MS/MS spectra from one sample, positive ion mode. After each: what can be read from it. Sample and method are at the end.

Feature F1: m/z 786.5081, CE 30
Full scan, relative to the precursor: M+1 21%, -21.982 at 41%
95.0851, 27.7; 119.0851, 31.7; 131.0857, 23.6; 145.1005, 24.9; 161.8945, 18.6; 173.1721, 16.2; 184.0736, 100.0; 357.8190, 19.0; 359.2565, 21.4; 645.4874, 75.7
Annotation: The ion is C45H73NO8P+. This scan alone may not settle the call. RT = 486 s.
Fragment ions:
645.4874 = C43H65O4+
359.2565 = C23H35O3+
184.0736 = C5H15NO4P+
145.1005 = C11H13+
131.0857 = C10H11+
119.0851 = C9H11+
95.0851 = C7H11+

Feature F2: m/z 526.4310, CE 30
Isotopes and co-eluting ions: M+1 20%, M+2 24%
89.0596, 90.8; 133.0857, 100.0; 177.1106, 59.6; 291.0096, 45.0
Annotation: C27H60NO8+; most likely C27H56O8 as [M+NH4]+. No structure assigned. RT = 487 s

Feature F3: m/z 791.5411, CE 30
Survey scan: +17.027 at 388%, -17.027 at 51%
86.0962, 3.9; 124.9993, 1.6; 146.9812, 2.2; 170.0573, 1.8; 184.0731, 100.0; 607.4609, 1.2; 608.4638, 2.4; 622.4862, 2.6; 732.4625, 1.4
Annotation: Tentatively CCC=CCC=CCC=CCCCCCCCC(=O)OCC(COP(=O)(O)OCCN(C)C)OC(=O)CCCC=CCC=CCC=CCC=CCCCCC or a related isomer (C45H76NO8P, [M+H]+). The selected precursor is its M+1 isotope peak. RT = 487 s

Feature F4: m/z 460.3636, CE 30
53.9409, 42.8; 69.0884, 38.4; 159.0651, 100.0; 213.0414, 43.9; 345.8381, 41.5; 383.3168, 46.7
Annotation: Ion formula probably C25H50NO6+. The spectrum may be mixed. RT = 487 s

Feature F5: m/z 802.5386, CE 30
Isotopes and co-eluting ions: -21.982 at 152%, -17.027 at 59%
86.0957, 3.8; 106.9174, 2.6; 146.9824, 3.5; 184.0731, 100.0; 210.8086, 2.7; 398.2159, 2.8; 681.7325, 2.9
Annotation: Ion formula probably C46H77NO8P+. This scan alone may not settle the call. RT = 487 s.
Fragment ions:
184.0731 = C5H15NO4P+

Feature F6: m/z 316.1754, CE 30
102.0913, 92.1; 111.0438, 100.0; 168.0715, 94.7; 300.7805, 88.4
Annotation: Ion formula probably C15H26NO6+. The spectrum may be mixed. RT = 487 s.
Fragment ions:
111.0438 = C6H7O2+
102.0913 = C5H12NO+

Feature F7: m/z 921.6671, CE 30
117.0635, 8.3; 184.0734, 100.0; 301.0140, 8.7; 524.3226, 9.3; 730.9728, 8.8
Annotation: Probably PC 44:7;O, C52H90NO9P, as [M+NH4]+. This scan alone may not settle the call. RT = 487 s.
Fragment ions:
184.0734 = C5H15NO4P+

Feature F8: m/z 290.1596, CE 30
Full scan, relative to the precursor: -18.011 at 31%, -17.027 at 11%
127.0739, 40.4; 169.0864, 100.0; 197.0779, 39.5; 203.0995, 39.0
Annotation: Ion formula probably C13H24NO6+. RT = 488 s

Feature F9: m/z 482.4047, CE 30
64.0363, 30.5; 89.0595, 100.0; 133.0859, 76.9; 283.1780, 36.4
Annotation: C25H56NO7+; most likely C25H52O7 as [M+NH4]+. No structure assigned. This scan alone may not settle the call. RT = 488 s.
Structure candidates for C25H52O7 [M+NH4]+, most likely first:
CCCCCCCCCCCCCOCCOCCOCCOCCOCCOCCO, p=22%
CCCCCCCCCCCC(C)OCCOCCOCCOCCOCCOCCO (in silico), p=6%
other, p=72%

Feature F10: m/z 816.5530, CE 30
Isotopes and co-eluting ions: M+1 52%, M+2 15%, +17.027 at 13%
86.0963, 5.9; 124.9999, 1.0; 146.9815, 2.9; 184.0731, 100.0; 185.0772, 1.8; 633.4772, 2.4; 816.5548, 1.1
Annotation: Ion formula probably C47H79NO8P+. RT = 489 s.
Fragment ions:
816.5548 = C47H79NO8P+ precursor
184.0731 = C5H15NO4P+
86.0963 = C5H12N+

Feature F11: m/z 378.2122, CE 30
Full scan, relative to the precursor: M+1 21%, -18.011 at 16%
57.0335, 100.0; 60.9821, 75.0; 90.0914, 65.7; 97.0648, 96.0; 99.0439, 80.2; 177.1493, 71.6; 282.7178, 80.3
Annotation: The ion is C17H32NO8+. This scan alone may not settle the call. RT = 489 s.
Fragment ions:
99.0439 = C5H7O2+
97.0648 = C6H9O+
57.0335 = C3H5O+

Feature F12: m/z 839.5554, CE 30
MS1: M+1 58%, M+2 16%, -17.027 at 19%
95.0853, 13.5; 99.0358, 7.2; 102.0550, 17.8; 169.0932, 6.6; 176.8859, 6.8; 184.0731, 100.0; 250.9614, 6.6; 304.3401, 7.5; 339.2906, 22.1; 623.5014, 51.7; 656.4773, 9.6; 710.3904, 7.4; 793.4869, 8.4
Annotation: Ion formula probably C45H80N2O10P+. This ion alone may not settle the call. RT = 489 s.
Fragment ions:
656.4773 = C40H67NO4P+
339.2906 = C24H37N+•
184.0731 = C5H15NO4P+
102.0550 = C4H8NO2+
95.0853 = C7H11+

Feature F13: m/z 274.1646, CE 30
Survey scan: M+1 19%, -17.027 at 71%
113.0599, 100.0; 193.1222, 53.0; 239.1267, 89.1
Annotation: Ion formula probably C13H24NO5+. RT = 490 s.
Fragment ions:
239.1267 = C13H19O4+ (H2O + NH3 lost)
193.1222 = C12H17O2+ (CH7NO3 lost)
113.0599 = C6H9O2+

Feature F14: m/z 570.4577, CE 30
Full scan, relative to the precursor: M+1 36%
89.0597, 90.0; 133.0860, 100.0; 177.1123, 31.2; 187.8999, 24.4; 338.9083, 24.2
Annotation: C29H64NO9+; most likely C29H60O9 as [M+NH4]+. No structure assigned. This scan alone may not settle the call. RT = 490 s.
Structure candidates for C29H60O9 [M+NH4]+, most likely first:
CCCCCCCCCCCCCOCCOCCOCCOCCOCCOCCOCCOCCO, p=29%
CC(C)CCCCCCCCCCOCCOCCOCCOCCOCCOCCOCCOCCO, p=4%
CCCCCCCCCCCCOCC(C)OCCOCCOCCOCCOCCOCCOCCO, p=3%
other, p=64%
Fragment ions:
177.1123 = C8H17O4+
133.0860 = C6H13O3+
89.0597 = C4H9O2+

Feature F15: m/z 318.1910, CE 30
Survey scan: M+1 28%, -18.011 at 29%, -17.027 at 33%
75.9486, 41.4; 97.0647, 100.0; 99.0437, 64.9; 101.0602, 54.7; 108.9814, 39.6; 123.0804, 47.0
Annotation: Ion formula probably C15H28NO6+. This scan alone may not settle the call. RT = 491 s.
Fragment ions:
123.0804 = C8H11O+
101.0602 = C5H9O2+
99.0437 = C5H7O2+
97.0647 = C6H9O+

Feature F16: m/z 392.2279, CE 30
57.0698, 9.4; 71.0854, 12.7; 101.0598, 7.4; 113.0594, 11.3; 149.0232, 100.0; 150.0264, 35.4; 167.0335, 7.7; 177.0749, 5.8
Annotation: Ion formula probably C18H34NO8+. This ion alone may not settle the call. The spectrum may be mixed. RT = 491 s.
Fragment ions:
177.0749 = C7H13O5+
167.0335 = C8H7O4+
149.0232 = C8H5O3+
113.0594 = C6H9O2+
101.0598 = C5H9O2+
71.0854 = C5H11+
57.0698 = C4H9+

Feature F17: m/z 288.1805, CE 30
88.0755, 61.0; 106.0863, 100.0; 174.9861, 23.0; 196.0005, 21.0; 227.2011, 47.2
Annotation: Ion formula probably C14H26NO5+. This scan alone may not settle the call. The spectrum may be mixed. RT = 491 s.
Fragment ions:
106.0863 = C4H12NO2+
88.0755 = C4H10NO+

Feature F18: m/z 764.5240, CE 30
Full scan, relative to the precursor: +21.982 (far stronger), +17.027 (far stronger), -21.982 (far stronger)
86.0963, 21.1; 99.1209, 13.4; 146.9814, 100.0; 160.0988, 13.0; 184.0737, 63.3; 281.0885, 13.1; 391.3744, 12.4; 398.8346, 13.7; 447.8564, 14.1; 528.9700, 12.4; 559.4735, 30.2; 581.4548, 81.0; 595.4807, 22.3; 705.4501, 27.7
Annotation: The ion is C43H75NO8P+. This scan alone may not settle the call. RT = 491 s

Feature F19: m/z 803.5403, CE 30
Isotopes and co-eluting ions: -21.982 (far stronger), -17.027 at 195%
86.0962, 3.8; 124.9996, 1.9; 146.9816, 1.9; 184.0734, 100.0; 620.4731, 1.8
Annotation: The ion is C44H78NNaO8P+. The selected precursor is its M+1 isotope peak. RT = 492 s

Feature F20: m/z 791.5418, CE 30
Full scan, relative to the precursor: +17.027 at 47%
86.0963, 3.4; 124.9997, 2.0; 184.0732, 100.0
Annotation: Tentatively CCC=CCC=CCC=CCCCCCCCC(=O)OCC(COP(=O)(O)OCCN(C)C)OC(=O)CCCC=CCC=CCC=CCC=CCCCCC or a related isomer (C45H76NO8P, [M+H]+). The selected precursor is its M+1 isotope peak. RT = 493 s

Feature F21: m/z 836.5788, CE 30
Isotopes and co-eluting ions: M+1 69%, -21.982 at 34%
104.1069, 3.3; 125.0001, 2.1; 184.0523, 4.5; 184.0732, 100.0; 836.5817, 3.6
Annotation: Ion formula probably C47H83NO9P+. RT = 493 s.
Fragment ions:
836.5817 = C47H83NO9P+ precursor
184.0732 = C5H15NO4P+

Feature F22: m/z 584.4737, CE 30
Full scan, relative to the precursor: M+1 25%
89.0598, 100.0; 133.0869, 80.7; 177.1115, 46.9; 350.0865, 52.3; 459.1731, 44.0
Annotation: Ion formula probably C30H66NO9+. RT = 493 s

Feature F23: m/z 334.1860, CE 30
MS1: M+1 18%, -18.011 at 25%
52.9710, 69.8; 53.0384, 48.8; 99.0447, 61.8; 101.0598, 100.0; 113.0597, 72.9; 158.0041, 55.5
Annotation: Ion formula probably C15H28NO7+. This scan alone may not settle the call. RT = 494 s.
Fragment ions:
113.0597 = C6H9O2+
101.0598 = C5H9O2+
99.0447 = C5H7O2+
53.0384 = C4H5+

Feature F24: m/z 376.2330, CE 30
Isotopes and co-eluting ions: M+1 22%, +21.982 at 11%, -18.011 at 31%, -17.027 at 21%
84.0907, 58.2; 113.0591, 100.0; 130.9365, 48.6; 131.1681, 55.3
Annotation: Ion formula probably C18H34NO7+. This scan alone may not settle the call. Much of the strong signal is not assigned to this ion. RT = 494 s

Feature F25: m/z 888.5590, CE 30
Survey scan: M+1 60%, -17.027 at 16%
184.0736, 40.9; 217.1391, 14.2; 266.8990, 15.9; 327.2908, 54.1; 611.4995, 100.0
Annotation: Ion formula probably C46H83NO13P+. RT = 494 s.
Fragment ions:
611.4995 = C33H72O7P+
327.2908 = C23H37N+•
184.0736 = C5H15NO4P+

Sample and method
Species: Caenorhabditis elegans
Instrument: Thermo Orbitrap ID-X Tribrid
This injection: genotype: wild type; method: positive mode lipidomics, C18; material: whole worms (day 1 adults); time: day 1 adult; medium: NGM plates with OP50, 51 mM NaCl; chromatography: Reversed phase; Thermo Accucore Vanquish C18+ UHPLC (100 x 2.1mm, 1.5um)
Study: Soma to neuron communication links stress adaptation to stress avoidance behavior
